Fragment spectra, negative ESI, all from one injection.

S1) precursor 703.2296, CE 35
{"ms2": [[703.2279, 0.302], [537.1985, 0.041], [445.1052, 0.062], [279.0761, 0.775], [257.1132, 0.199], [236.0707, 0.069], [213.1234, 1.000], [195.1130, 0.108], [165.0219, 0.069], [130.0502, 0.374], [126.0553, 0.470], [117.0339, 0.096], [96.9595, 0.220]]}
No confident formula. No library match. Observed at 426 s.

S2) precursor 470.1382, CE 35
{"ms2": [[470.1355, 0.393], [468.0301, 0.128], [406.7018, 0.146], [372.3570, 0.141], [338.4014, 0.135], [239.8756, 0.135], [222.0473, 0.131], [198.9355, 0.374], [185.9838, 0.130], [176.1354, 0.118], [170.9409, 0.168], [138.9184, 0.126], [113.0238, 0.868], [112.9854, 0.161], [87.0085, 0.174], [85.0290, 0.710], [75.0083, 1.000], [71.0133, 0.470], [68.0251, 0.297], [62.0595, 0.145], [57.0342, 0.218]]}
No confident formula. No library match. Observed at 428 s.

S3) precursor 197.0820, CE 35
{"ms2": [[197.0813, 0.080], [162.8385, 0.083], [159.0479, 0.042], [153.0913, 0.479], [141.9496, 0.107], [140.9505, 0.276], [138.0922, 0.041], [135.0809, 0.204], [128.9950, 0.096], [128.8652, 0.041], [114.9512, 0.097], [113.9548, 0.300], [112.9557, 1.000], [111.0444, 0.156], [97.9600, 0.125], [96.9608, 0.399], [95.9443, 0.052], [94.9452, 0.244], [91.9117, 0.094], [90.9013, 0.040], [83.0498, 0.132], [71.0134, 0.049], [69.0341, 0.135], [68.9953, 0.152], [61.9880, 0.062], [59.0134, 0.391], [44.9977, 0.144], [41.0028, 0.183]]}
Mass differences fit CO2 to 153.0913. Ion C10H13O4-, likely [M-H]- of C10H14O4; structure open. Some main peaks are unassigned, so the spectrum may be mixed. Observed at 428 s.

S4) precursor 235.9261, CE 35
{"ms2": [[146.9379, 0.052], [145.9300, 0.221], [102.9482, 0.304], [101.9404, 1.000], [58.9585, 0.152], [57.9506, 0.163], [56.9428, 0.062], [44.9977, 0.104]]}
Reads as inorganic or metal-containing ion. Observed at 429 s.

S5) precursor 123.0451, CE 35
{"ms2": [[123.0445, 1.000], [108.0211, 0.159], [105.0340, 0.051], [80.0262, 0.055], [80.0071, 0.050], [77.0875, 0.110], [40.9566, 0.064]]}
Mass differences fit H2O to 105.0340. Tentatively 4-Methylcatechol, Cc1ccc(O)c(O)c1 (C7H8O2, [M-H]-). Observed at 431 s.
Chance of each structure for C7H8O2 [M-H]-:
  52% 4-Methylcatechol, Cc1ccc(O)c(O)c1
  3% 4-methylbenzene-1,3-diol, Cc1ccc(O)cc1O
  45% not listed

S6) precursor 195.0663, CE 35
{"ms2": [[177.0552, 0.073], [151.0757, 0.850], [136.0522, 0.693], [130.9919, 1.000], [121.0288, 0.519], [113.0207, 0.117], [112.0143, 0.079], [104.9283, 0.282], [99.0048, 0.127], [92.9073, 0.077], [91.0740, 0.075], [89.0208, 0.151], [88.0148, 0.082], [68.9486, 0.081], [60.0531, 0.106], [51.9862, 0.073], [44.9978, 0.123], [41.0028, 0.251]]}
Mass differences fit CO2 to 151.0757. Ion formula C10H11O4-; adduct and structure open. Observed at 436 s.

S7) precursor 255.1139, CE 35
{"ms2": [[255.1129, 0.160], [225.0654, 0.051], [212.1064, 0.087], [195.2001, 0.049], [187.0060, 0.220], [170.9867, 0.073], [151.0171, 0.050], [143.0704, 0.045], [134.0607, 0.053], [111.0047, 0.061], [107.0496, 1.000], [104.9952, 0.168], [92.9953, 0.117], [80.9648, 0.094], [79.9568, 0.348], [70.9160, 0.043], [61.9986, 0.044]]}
Ion C15H15N2O2-, likely [M-H]- of C15H16N2O2; structure open. Observed at 439 s.

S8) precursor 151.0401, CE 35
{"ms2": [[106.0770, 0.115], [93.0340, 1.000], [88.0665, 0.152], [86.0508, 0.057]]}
Tentatively Phenoxyacetic acid, O=C(O)COc1ccccc1 (C8H8O3, [M-H]-). Observed at 441 s.
Chance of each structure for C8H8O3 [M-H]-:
  66% Phenoxyacetic acid, O=C(O)COc1ccccc1
  4% 2,4'-dihydroxyacetophenone, O=C(CO)c1ccc(O)cc1
  30% not listed

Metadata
Species: Homo sapiens
Mass spectrometer: Thermo Orbitrap Fusion Lumos Tribrid
Clinical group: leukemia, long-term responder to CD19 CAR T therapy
Time: day 28 after CAR T infusion
Method: reversed-phase negative
Treatment: CD19 CAR T cell therapy
Material: bone marrow serum
Sample: sample source: Bone marrow serum
Project: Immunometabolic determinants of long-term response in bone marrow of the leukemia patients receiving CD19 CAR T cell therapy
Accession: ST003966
